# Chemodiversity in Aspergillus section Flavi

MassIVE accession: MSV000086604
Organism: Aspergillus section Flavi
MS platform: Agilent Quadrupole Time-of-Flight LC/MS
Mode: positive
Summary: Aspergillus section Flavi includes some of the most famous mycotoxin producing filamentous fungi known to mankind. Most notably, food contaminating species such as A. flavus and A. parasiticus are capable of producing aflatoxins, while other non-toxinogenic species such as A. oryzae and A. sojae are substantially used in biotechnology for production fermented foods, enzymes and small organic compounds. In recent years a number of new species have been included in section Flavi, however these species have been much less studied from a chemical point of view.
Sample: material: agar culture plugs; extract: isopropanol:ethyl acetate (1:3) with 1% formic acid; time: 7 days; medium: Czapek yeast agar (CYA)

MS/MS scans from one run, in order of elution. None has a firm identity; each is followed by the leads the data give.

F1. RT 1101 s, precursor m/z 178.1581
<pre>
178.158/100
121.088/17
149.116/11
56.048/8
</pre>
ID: Ion formula C12H20N+; adduct and structure open. This scan alone may not settle the call.

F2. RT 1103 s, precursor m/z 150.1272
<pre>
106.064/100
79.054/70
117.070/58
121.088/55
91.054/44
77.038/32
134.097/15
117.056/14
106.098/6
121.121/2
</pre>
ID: Ion formula C10H16N+; adduct and structure open. Likely class: Benzene and substituted derivatives. Confidence 1.00.
Fragment ions: 134.097 C9H12N+ loss of CH4; 121.088 C8H11N+•; 91.054 C7H7+ loss of C3H9N; 79.054 C6H7+ loss of C4H9N; 77.038 C6H5+ loss of C4H11N

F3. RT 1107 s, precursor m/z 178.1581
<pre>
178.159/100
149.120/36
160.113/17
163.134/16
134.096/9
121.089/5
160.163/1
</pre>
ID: Likely formula C12H19N ([M+H]+, ion C12H20N+). Confidence 0.85.
Fragment ions: 178.159 C12H20N+ precursor; 149.120 C10H15N+•; 134.096 C9H12N+ loss of C3H8; 121.089 C8H11N+•
Ranked candidates for C12H19N [M+H]+: N,N,4-triethylaniline, CCc1ccc(N(CC)CC)cc1 (6%); 4-methyl-2,6-dipropylpyridine, CCCc1cc(C)cc(CCC)n1 (4%); other (90%)

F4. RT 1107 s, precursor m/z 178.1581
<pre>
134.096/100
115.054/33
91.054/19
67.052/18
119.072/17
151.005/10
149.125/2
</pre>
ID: Ion formula C12H20N+; adduct and structure open. This scan alone may not settle the call. Confidence 0.97.
Fragment ions: 134.096 C9H12N+ loss of C3H8; 91.054 C7H7+ loss of C5H13N

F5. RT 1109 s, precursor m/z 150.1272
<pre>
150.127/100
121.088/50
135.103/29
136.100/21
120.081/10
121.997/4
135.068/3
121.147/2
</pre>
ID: Ion formula C10H16N+; adduct and structure open. This scan alone may not settle the call. Confidence 0.98.
Fragment ions: 150.127 C10H16N+ precursor; 121.088 C8H11N+•; 120.081 C8H10N+ loss of C2H6

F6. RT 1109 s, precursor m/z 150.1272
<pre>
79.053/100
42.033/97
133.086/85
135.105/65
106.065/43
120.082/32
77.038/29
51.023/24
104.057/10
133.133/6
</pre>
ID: Ion formula C10H16N+; adduct and structure open. This scan alone may not settle the call. Confidence 0.96.
Fragment ions: 135.105 C9H13N+•; 106.065 C7H8N+ loss of C3H8; 77.038 C6H5+ loss of C4H11N; 51.023 C4H3+ loss of C6H13N; 42.033 C2H4N+

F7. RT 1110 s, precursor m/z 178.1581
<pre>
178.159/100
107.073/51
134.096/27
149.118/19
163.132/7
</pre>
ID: Likely formula C12H19N ([M+H]+, ion C12H20N+). Confidence 0.71.
Fragment ions: 178.159 C12H20N+ precursor; 134.096 C9H12N+ loss of C3H8; 107.073 C7H9N+•

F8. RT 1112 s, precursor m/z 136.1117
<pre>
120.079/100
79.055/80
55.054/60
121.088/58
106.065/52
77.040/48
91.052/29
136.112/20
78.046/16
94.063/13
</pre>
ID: Ion formula C9H14N+; adduct and structure open. Confidence 1.00.
Fragment ions: 136.112 C9H14N+ precursor; 121.088 C8H11N+•; 106.065 C7H8N+ loss of C2H6; 79.055 C6H7+ loss of C3H7N; 78.046 C6H6+•; 77.040 C6H5+ loss of C3H9N; 55.054 C4H7+ loss of C5H7N

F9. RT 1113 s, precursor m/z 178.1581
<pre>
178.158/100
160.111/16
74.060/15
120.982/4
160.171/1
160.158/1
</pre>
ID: Best ion formula, uncertain: C12H20N+. This scan alone may not settle the call.

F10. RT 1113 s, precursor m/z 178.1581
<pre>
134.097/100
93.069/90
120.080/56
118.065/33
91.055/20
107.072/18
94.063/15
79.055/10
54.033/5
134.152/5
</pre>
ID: Likely formula C12H19N ([M+H]+, ion C12H20N+). Confidence 0.80.
Fragment ions: 120.080 C8H10N+ loss of C4H10; 107.072 C7H9N+•; 93.069 C7H9+ loss of C5H11N; 91.055 C7H7+ loss of C5H13N; 54.033 C3H4N+
Ranked candidates for C12H19N [M+H]+: [2,6-di(propan-2-yl)cyclohexa-2,5-dien-1-ylidene]azanide, CC(C)C1=CCC=C(C(C)C)C1=N (12%); other (88%)

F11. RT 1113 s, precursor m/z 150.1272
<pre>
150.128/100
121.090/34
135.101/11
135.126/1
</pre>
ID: Ion formula C10H16N+; adduct and structure open. This scan alone may not settle the call.

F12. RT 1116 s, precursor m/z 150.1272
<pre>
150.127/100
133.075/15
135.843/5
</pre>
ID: Best ion formula, uncertain: C10H16N+. This scan alone may not settle the call.

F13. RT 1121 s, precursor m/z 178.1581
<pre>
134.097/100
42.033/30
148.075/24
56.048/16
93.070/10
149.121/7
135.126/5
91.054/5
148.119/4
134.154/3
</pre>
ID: Likely formula C12H19N ([M+H]+, ion C12H20N+). Confidence 0.78.
Fragment ions: 134.097 C9H12N+ loss of C3H8; 93.070 C7H9+ loss of C5H11N; 91.054 C7H7+ loss of C5H13N; 56.048 C3H6N+; 42.033 C2H4N+

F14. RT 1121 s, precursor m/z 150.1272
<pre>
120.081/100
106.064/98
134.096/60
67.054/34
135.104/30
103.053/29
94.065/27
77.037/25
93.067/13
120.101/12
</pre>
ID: Ion formula C10H16N+; adduct and structure open. This scan alone may not settle the call. Confidence 0.97.
Fragment ions: 135.104 C9H13N+•; 134.096 C9H12N+ loss of CH4; 120.081 C8H10N+ loss of C2H6; 106.064 C7H8N+ loss of C3H8; 94.065 C6H8N+ loss of C4H8; 67.054 C5H7+ loss of C5H9N

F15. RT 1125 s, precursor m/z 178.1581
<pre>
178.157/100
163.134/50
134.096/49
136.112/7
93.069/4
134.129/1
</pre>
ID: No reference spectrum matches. Formula: undetermined. Losses from the precursor: C3H6 to 136.112. Low-mass fragments fit 136.112 C9H14N+, 134.096 C9H12N+.
